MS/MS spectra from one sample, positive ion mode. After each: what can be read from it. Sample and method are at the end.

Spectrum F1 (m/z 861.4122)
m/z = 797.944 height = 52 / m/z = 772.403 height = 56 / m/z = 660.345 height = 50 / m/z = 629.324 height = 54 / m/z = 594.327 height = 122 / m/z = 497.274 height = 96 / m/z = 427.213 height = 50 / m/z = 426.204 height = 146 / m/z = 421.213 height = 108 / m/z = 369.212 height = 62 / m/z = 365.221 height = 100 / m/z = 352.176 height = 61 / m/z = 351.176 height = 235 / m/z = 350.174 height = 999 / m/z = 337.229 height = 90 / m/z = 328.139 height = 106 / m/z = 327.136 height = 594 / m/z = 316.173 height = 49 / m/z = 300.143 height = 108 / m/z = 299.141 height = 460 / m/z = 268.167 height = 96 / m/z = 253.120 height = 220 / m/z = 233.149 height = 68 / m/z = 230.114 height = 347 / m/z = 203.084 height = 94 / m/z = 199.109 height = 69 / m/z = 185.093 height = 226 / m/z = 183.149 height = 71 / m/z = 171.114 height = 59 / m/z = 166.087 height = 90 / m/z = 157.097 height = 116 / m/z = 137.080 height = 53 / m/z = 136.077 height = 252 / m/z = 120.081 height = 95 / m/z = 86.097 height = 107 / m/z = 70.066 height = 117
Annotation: Low-mass fragments fit 86.097 C5H12N+, 70.066 C4H8N+. Formula: undetermined. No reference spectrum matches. Elutes at 4.0 min.

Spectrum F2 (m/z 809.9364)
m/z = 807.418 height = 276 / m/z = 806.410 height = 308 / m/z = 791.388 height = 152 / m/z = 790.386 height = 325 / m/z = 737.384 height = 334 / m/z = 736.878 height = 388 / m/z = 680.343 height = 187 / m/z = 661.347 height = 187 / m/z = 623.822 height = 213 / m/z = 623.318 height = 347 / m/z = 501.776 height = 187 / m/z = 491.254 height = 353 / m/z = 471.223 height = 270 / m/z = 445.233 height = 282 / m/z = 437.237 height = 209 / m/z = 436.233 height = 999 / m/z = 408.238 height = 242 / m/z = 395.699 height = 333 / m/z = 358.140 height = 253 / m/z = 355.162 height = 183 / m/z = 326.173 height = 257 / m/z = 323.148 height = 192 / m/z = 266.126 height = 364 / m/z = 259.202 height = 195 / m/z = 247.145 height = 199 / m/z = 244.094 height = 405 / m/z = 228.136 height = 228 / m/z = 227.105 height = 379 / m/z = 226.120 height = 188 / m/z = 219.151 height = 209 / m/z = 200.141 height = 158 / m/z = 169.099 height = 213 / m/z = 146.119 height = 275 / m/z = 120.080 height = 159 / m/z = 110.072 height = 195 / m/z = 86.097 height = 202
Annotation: Low-mass fragments fit 86.097 C5H12N+. Commonly read as 86.097 (leucine or isoleucine immonium), though other structures fit. Formula: undetermined. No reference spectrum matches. Elutes at 4.0 min.

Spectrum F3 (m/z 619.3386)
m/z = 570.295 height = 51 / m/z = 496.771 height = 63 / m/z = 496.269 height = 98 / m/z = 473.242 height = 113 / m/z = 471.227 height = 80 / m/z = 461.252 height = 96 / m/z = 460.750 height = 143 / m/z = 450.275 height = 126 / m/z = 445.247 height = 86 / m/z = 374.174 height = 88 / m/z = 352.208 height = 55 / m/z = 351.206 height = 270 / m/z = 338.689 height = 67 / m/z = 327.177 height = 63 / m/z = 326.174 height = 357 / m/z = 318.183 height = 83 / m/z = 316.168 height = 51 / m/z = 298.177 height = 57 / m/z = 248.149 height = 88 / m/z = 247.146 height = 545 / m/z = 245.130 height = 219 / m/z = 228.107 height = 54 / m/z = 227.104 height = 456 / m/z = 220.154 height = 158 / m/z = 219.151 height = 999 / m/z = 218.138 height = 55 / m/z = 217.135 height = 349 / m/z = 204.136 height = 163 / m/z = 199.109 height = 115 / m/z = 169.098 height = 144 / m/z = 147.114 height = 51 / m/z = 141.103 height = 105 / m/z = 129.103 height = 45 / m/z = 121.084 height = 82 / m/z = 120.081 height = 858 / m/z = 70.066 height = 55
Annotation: Low-mass fragments fit 70.066 C4H8N+. Formula: undetermined. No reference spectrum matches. Elutes at 4.0 min.

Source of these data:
Source: Mus musculus
Instrument: impact
Sample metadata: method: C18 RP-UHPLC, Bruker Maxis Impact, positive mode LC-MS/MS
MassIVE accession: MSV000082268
